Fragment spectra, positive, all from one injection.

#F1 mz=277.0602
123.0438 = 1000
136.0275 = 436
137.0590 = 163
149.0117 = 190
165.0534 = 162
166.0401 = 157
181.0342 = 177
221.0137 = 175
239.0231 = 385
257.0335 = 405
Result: Reads as calcium adduct ion (CaC10H16NO4Na+). Retention 227 s.

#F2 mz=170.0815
98.9740 = 53
101.0364 = 61
106.0641 = 51 C7H8N+ (CH2O2 + H2O lost)
110.9756 = 45
114.0552 = 132 C5H8NO2+ (C3H4O lost)
123.0069 = 65
124.0751 = 101 C7H10NO+ (CH2O2 lost)
134.0597 = 1000 C8H8NO+ (2 H2O lost)
135.0621 = 63
152.0712 = 180 C8H10NO2+ (H2O lost)
Result: Tentative composition C8H12NO3+. A better scan would help confirm this. Retention 21 s.
Ranked candidates for C8H11NO3 [M+H]+: 19% pyridoxine, Cc1ncc(CO)c(CO)c1O | 81% something else

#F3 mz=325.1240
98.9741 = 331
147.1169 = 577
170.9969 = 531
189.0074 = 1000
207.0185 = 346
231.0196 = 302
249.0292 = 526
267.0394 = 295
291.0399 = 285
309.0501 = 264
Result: Likely metal adduct ion. Retention 169 s.

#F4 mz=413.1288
124.0870 = 354 C6H10N3+
180.0829 = 122 C10H14NS+
189.0047 = 72
198.0915 = 103 C13H12NO+
204.0441 = 158
212.0719 = 100
226.0875 = 1000 C9H14N4OS+•
227.0929 = 472
228.0976 = 110
413.1296 = 108 precursor
Result: Tentative composition C20H21N4O4S+. Class: Benzene and substituted derivatives. Retention 254 s.
Ranked candidates for C20H20N4O4S [M+H]+: 9% COc1cccc(C=Nc2ccc(S(=O)(=O)Nc3nc(C)cc(C)n3)cc2)c1O | 4% COC1=CC(=CNc2ccc(S(=O)(=O)Nc3nc(C)cc(C)n3)cc2)C=CC1=O (in silico) | 87% something else

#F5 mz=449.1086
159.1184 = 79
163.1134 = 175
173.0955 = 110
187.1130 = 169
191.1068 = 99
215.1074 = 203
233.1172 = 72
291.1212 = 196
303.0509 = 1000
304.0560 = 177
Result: Composition C21H21O11+; not identified further. Retention 213 s.

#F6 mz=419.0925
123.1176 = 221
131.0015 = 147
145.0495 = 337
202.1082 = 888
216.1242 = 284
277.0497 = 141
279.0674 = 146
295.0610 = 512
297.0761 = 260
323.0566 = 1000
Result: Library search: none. No confident formula. Retention 176 s.

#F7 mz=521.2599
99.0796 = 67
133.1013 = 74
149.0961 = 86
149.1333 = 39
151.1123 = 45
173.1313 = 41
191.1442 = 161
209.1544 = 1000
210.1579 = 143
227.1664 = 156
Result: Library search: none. No confident formula. By mass alone: 149.0961 C10H13O+, 133.1013 C10H13+. Retention 186 s.

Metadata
Organism or sample type: Malus domestica
Acquired on: maXis
Material: apple cider
Strain: Fuji
